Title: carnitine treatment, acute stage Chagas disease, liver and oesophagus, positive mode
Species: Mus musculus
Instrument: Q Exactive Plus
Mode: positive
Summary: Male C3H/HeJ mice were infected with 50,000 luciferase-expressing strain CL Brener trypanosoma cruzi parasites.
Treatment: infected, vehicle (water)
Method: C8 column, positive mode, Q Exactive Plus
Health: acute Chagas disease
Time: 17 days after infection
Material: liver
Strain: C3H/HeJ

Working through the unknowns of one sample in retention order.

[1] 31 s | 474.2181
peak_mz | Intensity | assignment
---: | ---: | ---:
70.0657 | 1091 | C4H8N+
72.0814 | 245 | 
84.0812 | 663 | C5H10N+
86.0968 | 10000 | C5H12N+
87.1000 | 469 | 
120.0808 | 410 | C8H10N+
129.1022 | 292 | 
132.1019 | 8076 | C6H14NO2+
133.1054 | 488 | 
137.0454 | 202 | 
153.0403 | 420 | C4H9O6+
297.1433 | 205 | 
Best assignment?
Ion formula probably C18H36NO13+. Another ion of the same compound would help confirm this. Confidence 0.87.

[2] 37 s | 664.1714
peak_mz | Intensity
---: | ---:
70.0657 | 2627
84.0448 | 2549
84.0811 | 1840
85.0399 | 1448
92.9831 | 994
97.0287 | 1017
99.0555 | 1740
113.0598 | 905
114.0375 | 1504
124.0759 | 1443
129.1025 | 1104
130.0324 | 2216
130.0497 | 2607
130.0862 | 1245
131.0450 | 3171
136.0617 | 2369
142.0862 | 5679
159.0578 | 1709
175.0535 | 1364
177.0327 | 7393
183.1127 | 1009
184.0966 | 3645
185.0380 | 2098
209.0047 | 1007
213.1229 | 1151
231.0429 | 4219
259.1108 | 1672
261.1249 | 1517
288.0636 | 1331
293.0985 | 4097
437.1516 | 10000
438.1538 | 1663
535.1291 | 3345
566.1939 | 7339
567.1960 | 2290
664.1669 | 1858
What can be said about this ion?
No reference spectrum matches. No confident formula. Neutral losses: C5H7NO3 to 535.1291. Fragments with one fitting formula: 130.0497 C5H8NO3+, 129.1025 C6H13N2O+, 124.0759 C7H10NO+, 113.0598 C6H9O2+, 99.0555 C4H7N2O+, 97.0287 C5H5O2+, 85.0399 C3H5N2O+, 84.0811 C5H10N+, 84.0448 C4H6NO+, 70.0657 C4H8N+.

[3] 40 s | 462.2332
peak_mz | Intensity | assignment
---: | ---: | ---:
70.0657 | 2871 | C4H8N+
72.0813 | 1027 | C4H10N+
74.0606 | 377 | 
84.0448 | 895 | C4H6NO+
84.0812 | 1740 | C5H10N+
86.0969 | 1268 | C5H12N+
97.0286 | 563 | C5H5O2+
98.0604 | 369 | 
102.0552 | 350 | 
103.0544 | 300 | 
110.0715 | 299 | 
112.0506 | 275 | 
116.0707 | 293 | 
120.0809 | 10000 | C8H10N+
121.0843 | 845 | 
129.1021 | 953 | C6H13N2O+
131.0492 | 367 | 
136.0617 | 1769 | C5H6N5+
162.0774 | 1877 | C7H8N5+
166.0861 | 6646 | C9H12NO2+
167.0897 | 634 | 
172.9524 | 474 | 
180.0877 | 388 | 
181.0911 | 263 | 
188.0568 | 433 | C8H6N5O+
192.0513 | 892 | 
206.0667 | 349 | 
222.0427 | 297 | 
234.0623 | 387 | 
242.0996 | 1373 | 
252.0723 | 5493 | C9H10N5O4+
302.0102 | 345 | 
310.1758 | 303 | 
313.1408 | 435 | C14H21N2O6+
314.1429 | 998 | 
460.2520 | 269 | 
Annotation?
Ion formula probably C22H32N5O6+. Another ion of the same compound would help confirm this. Confidence 0.53.

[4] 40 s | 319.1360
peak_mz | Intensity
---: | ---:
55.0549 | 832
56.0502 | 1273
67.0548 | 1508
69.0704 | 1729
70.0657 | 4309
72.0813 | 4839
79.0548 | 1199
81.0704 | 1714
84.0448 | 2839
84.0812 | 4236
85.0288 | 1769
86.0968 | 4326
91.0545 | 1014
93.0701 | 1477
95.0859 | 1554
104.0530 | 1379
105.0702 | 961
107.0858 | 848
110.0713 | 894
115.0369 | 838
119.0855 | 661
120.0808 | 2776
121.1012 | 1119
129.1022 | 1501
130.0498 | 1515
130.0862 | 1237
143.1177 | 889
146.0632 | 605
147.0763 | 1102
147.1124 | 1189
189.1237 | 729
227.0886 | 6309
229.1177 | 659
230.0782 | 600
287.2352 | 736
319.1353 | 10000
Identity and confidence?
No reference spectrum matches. No confident formula. Fragments with one fitting formula: 147.1124 C6H15N2O2+, 147.0763 C5H11N2O3+, 130.0498 C5H8NO3+, 121.1012 C9H13+, 120.0808 C8H10N+, 119.0855 C9H11+, 110.0713 C5H8N3+, 107.0858 C8H11+, 105.0702 C8H9+, 95.0859 C7H11+, 93.0701 C7H9+, 91.0545 C7H7+, 86.0968 C5H12N+, 85.0288 C4H5O2+, 84.0812 C5H10N+, 84.0448 C4H6NO+, 81.0704 C6H9+, 79.0548 C6H7+, 72.0813 C4H10N+, 70.0657 C4H8N+, 69.0704 C5H9+, 67.0548 C5H7+, 56.0502 C3H6N+, 55.0549 C4H7+.

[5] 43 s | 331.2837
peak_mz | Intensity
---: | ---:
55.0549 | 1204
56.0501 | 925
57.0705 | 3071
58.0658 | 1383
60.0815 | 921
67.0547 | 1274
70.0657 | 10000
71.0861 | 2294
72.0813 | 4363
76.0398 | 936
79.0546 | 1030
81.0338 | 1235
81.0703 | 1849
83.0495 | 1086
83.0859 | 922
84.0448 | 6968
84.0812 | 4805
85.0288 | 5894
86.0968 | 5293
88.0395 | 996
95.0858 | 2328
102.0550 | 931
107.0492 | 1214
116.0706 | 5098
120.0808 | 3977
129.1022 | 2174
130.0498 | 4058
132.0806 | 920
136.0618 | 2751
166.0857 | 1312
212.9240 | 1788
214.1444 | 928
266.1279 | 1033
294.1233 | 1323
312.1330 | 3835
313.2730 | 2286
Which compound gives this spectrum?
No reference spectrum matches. No confident formula. Fragments with one fitting formula: 132.0806 C9H10N+, 130.0498 C5H8NO3+, 120.0808 C8H10N+, 116.0706 C5H10NO2+, 102.0550 C4H8NO2+, 95.0858 C7H11+, 88.0395 C3H6NO2+, 86.0968 C5H12N+, 85.0288 C4H5O2+, 84.0812 C5H10N+, 84.0448 C4H6NO+, 83.0859 C6H11+, 83.0495 C5H7O+, 81.0703 C6H9+, 81.0338 C5H5O+, 79.0546 C6H7+, 76.0398 C2H6NO2+, 72.0813 C4H10N+, 71.0861 C5H11+, 70.0657 C4H8N+, 67.0547 C5H7+, 60.0815 C3H10N+, 58.0658 C3H8N+, 57.0705 C4H9+, 56.0501 C3H6N+, 55.0549 C4H7+.

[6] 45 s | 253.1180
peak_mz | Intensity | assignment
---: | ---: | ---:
55.0549 | 960 | C4H7+
57.0705 | 897 | C4H9+
60.0450 | 1558 | C2H6NO+
67.0548 | 930 | C5H7+
69.0704 | 955 | C5H9+
70.0657 | 2562 | C4H8N+
72.0813 | 1325 | C4H10N+
81.0340 | 1143 | C5H5O+
81.0703 | 1100 | C6H9+
84.0449 | 850 | C4H6NO+
84.0812 | 3212 | C5H10N+
86.0967 | 1292 | C5H12N+
91.0545 | 1321 | C7H7+
93.0702 | 738 | C7H9+
95.0859 | 1146 | C7H11+
97.0287 | 707 | C5H5O2+
119.0489 | 703 | C8H7O+
120.0808 | 3467 | C8H10N+
129.1021 | 784 | C6H13N2O+
132.0804 | 875 | C9H10N+
135.0664 | 759 | C5H11O4+
136.0615 | 6463 | C4H10NO4+
136.0754 | 4767 | C8H10NO+
137.0457 | 8914 | 
138.0495 | 1581 | 
148.0617 | 1414 | 
148.1118 | 1772 | C10H14N+
162.0772 | 10000 | C6H12NO4+ (C6H5N lost)
166.0860 | 1322 | C9H12NO2+ (C3H5NO2 lost)
172.9520 | 888 | 
188.0561 | 1897 | 
192.0511 | 3703 | 
206.0660 | 1041 | 
234.0609 | 1117 | 
234.1139 | 1017 | 
253.1155 | 1667 | 
What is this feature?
Ion formula probably C12H17N2O4+. Confidence 0.54.

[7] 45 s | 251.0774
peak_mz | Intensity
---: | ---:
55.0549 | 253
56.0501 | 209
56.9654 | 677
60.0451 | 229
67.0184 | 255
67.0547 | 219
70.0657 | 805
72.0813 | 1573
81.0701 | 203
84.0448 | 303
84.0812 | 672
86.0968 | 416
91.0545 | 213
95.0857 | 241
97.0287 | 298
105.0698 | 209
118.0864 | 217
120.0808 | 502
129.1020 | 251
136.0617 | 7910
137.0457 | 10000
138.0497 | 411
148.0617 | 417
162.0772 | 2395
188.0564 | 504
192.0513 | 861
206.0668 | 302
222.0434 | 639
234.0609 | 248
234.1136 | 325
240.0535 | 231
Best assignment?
Composition C10H11N4O4+; not identified further. A better scan would help confirm this.

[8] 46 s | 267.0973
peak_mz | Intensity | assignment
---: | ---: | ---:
55.0550 | 342 | 
57.0706 | 283 | 
67.0548 | 368 | 
69.0704 | 444 | C5H9+
70.0656 | 797 | C4H8N+
72.0813 | 417 | C4H10N+
81.0339 | 219 | 
81.0703 | 443 | C6H9+
84.0447 | 362 | 
84.0812 | 923 | C5H10N+
86.0968 | 499 | 
91.0545 | 470 | C7H7+
92.0498 | 303 | 
93.0701 | 257 | 
95.0857 | 491 | C7H11+
98.9757 | 229 | 
110.0715 | 245 | 
120.0444 | 10000 | C7H6NO+ from *C(=O)c1ccc(N)cc1
120.0807 | 986 | C8H10N+
121.0479 | 740 | 
122.0713 | 681 | 
129.1022 | 419 | 
130.0498 | 205 | 
136.0617 | 2815 | C4H10NO4+
136.0755 | 366 | 
137.0456 | 1187 | C4H9O5+
152.0568 | 287 | 
153.0408 | 443 | 
172.9520 | 244 | 
222.1119 | 228 | 
265.2518 | 287 | 
Identity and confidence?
Likely Aminobenzoyl-glutamate, Nc1ccc(C(=O)NC(CCC(=O)O)C(=O)O)cc1 (C12H14N2O5, [M+H]+). Likely class: Carboxylic acids and derivatives. Confidence 0.72.
Chance of each structure for C12H14N2O5 [M+H]+: Aminobenzoyl-glutamate, Nc1ccc(C(=O)NC(CCC(=O)O)C(=O)O)cc1: 0.72; not listed: 0.28
